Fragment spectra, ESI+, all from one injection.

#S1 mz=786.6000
184.0497 100
522.5007 2
601.6649 4
606.7752 3
645.6136 15 C43H81O3+
726.7130 3
727.6934 4
728.6847 1
767.8440 3
768.7906 30
Result: Ion formula probably C44H85NO8P+. Class: Glycerophospholipids. Confidence 0.77. Elutes at 3681 s.

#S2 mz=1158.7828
996.7303 11 C54H103NNaO13+
997.7330 1
1158.7812 100 C60H113NNaO18+ precursor
Result: Tentatively CCCCCCCCCCCCCC=CC(O)C(COC1OC(CO)C(O)C(OC2OC(CO)C(O)C(O)C2O)C1OC1OC(CO)C(O)C(O)C1O)NC(=O)CCCCCCCCCCCCCCCCCCCCCCC or a related isomer (C60H113NO18, [M+Na]+). Class: Sphingolipids. Confidence 0.52. Elutes at 3684 s.
Possible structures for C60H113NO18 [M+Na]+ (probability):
CCCCCCCCCCCCCC=CC(O)C(COC1OC(CO)C(O)C(OC2OC(CO)C(O)C(O)C2O)C1OC1OC(CO)C(O)C(O)C1O)NC(=O)CCCCCCCCCCCCCCCCCCCCCCC 0.28
CCCCCCCCCCCCCC=CC(O)C(COC1OC(COC2OC(CO)C(OC3OC(CO)C(O)C(O)C3O)C(O)C2O)C(O)C(O)C1O)NC(=O)CCCCCCCCCCCCCCCCCCCCCCC 0.09
CCCCCCCCCCCCCC=CC(O)C(COC1OC(CO)C(OC2OC(CO)C(OC3OC(CO)C(O)C(O)C3O)C(O)C2O)C(O)C1O)NC(=O)CCCCCCCCCCCCCCCCCCCCCCC 0.07
iGb3Cer d18:1/24:0, CCCCCCCCCCCCCC=CC(O)C(COC1OC(CO)C(OC2OC(CO)C(O)C(OC3OC(CO)C(O)C(O)C3O)C2O)C(O)C1O)NC(=O)CCCCCCCCCCCCCCCCCCCCCCC 0.05
not listed 0.51

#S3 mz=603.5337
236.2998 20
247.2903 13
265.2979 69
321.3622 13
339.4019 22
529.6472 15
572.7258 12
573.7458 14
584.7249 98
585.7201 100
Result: Ion formula probably C39H71O4+. Some main peaks are unassigned, so the spectrum may be mixed. Elutes at 3686 s.

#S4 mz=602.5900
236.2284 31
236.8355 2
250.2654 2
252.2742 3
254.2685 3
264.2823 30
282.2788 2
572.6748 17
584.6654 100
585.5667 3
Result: The ion is C40H76NO2+. A better scan would help confirm this. Some main peaks are unassigned, so the spectrum may be mixed. Elutes at 3696 s.

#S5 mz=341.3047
95.0854 12 C7H11+
97.1010 6 C7H13+
103.0751 2 C5H11O2+
109.1010 8 C8H13+
111.1166 3 C8H15+
123.1165 4 C9H15+
137.1320 2 C10H17+
267.2673 2 C18H35O+ loss of C3H6O2
285.2780 10 C18H37O2+ loss of C3H4O
341.3039 100 C21H41O3+ precursor
Result: Likely the lipid MG 18:0 (C21H42O4, [M+H-H2O]+). Confidence 0.83. Elutes at 3697 s.

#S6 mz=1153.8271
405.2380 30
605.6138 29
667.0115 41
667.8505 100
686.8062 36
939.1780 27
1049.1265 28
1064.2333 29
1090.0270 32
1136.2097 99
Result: Ion formula probably C60H117N2O18+. This ion alone may not settle the call. Elutes at 3698 s.

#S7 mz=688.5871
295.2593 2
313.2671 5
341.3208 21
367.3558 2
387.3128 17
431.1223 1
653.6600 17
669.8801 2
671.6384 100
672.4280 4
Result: Ion formula probably C43H78NO5+. Some main peaks are unassigned, so the spectrum may be mixed. Elutes at 3705 s.

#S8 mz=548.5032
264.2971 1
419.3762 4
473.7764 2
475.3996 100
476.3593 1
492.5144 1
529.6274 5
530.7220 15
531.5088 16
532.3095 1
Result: Ion formula probably C35H66NO3+. A better scan would help confirm this. Elutes at 3708 s.

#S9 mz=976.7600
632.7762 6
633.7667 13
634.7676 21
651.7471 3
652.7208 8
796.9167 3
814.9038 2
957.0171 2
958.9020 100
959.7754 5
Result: Ion formula probably C54H104NO13+. What was isolated is the M+2 isotope of that ion. Elutes at 3732 s.

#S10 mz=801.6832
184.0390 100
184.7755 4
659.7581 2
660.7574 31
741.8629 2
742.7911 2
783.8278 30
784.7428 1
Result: Ion formula probably C46H94N2O6P+. Elutes at 3745 s.

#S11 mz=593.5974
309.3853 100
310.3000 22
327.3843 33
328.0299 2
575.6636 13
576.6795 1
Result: Ion formula probably C38H77N2O2+. A better scan would help confirm this. Some main peaks are unassigned, so the spectrum may be mixed. Elutes at 3746 s.

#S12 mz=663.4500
439.2022 5 C26H32O4P+
495.2640 73 C30H40O4P+
551.3269 100 C34H48O4P+
607.3892 54 C38H56O4P+ loss of C4H8
663.4523 11 C42H64O4P+ precursor
Result: [M+H]+ of C42H63O4P; probably Tris(2,4-di-tert-butylphenyl)phosphate, CC(C)(C)c1ccc(OP(=O)(Oc2ccc(C(C)(C)C)cc2C(C)(C)C)Oc2ccc(C(C)(C)C)cc2C(C)(C)C)c(C(C)(C)C)c1 or a near isomer. Class: Organic phosphoric acids and derivatives. Confidence 0.75. Elutes at 3746 s.
Possible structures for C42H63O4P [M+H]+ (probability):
Tris(2,4-di-tert-butylphenyl)phosphate, CC(C)(C)c1ccc(OP(=O)(Oc2ccc(C(C)(C)C)cc2C(C)(C)C)Oc2ccc(C(C)(C)C)cc2C(C)(C)C)c(C(C)(C)C)c1 0.40
tris(3,5-ditert-butylphenyl) phosphate, CC(C)(C)c1cc(OP(=O)(Oc2cc(C(C)(C)C)cc(C(C)(C)C)c2)Oc2cc(C(C)(C)C)cc(C(C)(C)C)c2)cc(C(C)(C)C)c1 0.04
not listed 0.56

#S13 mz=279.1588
95.0854 2
107.0854 1
109.1011 1
137.0951 1
149.0229 100 C8H5O3+
Result: Tentatively Dibutyl phthalate, CCCCOC(=O)c1ccccc1C(=O)OCCCC or a related isomer (C16H22O4, [M+H]+). Class: Benzene and substituted derivatives. Confidence 0.52. Elutes at 3747 s.
Possible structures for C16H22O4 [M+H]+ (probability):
Dibutyl phthalate, CCCCOC(=O)c1ccccc1C(=O)OCCCC 0.52
Diisobutyl phthalate, CC(C)COC(=O)c1ccccc1C(=O)OCC(C)C 0.07
MEHP, CCCCC(CC)COC(=O)c1ccccc1C(=O)O 0.05
not listed 0.36

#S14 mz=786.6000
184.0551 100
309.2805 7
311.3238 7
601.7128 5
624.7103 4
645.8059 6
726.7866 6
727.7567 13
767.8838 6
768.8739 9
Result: Ion formula probably C44H85NO8P+. Some main peaks are unassigned, so the spectrum may be mixed. Elutes at 3749 s.

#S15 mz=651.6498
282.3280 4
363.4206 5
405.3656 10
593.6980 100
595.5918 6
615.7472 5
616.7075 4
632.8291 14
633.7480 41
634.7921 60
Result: Likely inorganic or metal-containing ion. A better scan would help confirm this. Confidence 0.77. Elutes at 3753 s.

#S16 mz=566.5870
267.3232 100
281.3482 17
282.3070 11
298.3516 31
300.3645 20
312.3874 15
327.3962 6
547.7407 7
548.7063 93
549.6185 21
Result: The ion is C37H76NO2+. A better scan would help confirm this. Some main peaks are unassigned, so the spectrum may be mixed. Elutes at 3757 s.

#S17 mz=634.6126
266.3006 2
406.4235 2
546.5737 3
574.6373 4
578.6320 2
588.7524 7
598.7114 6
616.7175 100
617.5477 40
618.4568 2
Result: The ion is C41H80NO3+. A better scan would help confirm this. Some main peaks are unassigned, so the spectrum may be mixed. Elutes at 3759 s.

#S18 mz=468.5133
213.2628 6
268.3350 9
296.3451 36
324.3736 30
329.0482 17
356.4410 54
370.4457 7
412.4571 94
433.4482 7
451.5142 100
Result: Ion formula probably C31H66NO+. Elutes at 3769 s.

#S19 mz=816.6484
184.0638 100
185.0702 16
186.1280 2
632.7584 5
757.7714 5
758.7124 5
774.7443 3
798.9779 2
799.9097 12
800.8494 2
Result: Ion formula probably C46H91NO8P+. A better scan would help confirm this. Confidence 0.69. Elutes at 3776 s.

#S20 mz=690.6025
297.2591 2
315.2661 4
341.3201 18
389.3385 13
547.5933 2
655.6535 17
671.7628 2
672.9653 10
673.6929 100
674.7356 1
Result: Ion formula probably C43H80NO5+. Some main peaks are unassigned, so the spectrum may be mixed. Elutes at 3785 s.

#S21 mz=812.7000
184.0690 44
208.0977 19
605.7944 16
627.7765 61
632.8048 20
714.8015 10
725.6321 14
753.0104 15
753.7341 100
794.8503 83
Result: Ion formula probably C48H94NO8+. A better scan would help confirm this. Some main peaks are unassigned, so the spectrum may be mixed. Elutes at 3787 s.

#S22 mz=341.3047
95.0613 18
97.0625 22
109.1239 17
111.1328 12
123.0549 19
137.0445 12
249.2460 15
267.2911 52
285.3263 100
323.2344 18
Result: The ion is C21H41O3+. A better scan would help confirm this. Elutes at 3788 s.

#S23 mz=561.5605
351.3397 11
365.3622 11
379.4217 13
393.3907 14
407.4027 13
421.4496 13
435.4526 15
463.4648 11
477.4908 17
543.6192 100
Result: Ion formula probably C38H73O2+. A better scan would help confirm this. Some main peaks are unassigned, so the spectrum may be mixed. Elutes at 3790 s.

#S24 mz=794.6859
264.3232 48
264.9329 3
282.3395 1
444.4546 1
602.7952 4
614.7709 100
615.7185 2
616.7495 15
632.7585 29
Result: The ion is C48H92NO7+. A better scan would help confirm this. Some main peaks are unassigned, so the spectrum may be mixed. Elutes at 3792 s.

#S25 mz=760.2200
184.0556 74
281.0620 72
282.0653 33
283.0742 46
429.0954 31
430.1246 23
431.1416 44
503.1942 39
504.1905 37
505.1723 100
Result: Likely siloxane background ion. A better scan would help confirm this. Confidence 0.91. Elutes at 3792 s.

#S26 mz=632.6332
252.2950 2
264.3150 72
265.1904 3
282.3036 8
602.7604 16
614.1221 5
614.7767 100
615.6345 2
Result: The ion is C42H82NO2+. A better scan would help confirm this. Some main peaks are unassigned, so the spectrum may be mixed. Elutes at 3794 s.

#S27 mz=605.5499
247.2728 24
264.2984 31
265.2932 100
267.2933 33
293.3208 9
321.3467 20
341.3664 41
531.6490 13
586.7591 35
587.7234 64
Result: The ion is C39H73O4+. A better scan would help confirm this. Elutes at 3797 s.

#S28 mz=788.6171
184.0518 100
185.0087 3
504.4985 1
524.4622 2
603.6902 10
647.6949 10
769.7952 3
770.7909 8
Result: Ion C44H87NO8P+, likely [M+H]+ of C44H86NO8P; structure open. Class: Glycerophospholipids. Confidence 0.74. Elutes at 3803 s.

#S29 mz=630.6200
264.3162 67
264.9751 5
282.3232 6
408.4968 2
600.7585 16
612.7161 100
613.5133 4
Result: The ion is C42H80NO2+. A better scan would help confirm this. Some main peaks are unassigned, so the spectrum may be mixed. Elutes at 3804 s.

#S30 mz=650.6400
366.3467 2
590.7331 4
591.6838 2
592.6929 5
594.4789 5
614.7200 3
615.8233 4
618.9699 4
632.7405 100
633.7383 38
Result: Likely inorganic or metal-containing ion. Confidence 0.80. Elutes at 3817 s.

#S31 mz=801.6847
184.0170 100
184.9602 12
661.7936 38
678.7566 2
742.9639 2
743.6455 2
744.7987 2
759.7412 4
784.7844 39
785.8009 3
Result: Ion formula probably C46H94N2O6P+. Elutes at 3819 s.

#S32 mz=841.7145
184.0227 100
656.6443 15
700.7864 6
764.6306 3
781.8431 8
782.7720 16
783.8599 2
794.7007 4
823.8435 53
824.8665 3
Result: The ion is C49H98N2O6P+. A better scan would help confirm this. Elutes at 3821 s.

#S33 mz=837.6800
146.9814 14 C2H5NaO4P+
184.0729 7
614.6221 2
632.6318 3
654.6140 100
778.6062 46 C44H86NNaO6P+ loss of C3H9N
837.6840 8 C47H95N2NaO6P+ precursor
Result: Likely the lipid SM 42:1;O2 (C47H95N2O6P, [M+Na]+). Confidence 0.83. Elutes at 3821 s.

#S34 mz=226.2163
98.0965 1
100.1121 20 C6H14N+
111.0916 1
123.1167 4 C9H15+
141.1272 6 C9H17O+ loss of C5H11N
143.1178 1
150.1275 2
166.1587 2 C11H20N+ loss of C3H8O
167.1540 11
226.2162 100 C14H28NO+ precursor
Result: Ion formula probably C14H28NO+. The call may need more than this one scan. Confidence 0.84. Elutes at 3830 s.

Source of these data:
Source: Homo sapiens
Acquired on: LTQ Orbitrap Velos
Preparation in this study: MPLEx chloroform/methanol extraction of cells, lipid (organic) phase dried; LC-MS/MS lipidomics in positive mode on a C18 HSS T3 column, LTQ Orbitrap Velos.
Material: primary lung fibroblasts
Time: 0 h
Method: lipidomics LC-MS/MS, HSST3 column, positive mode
Treatment: icMERS-CoV infection
Dataset: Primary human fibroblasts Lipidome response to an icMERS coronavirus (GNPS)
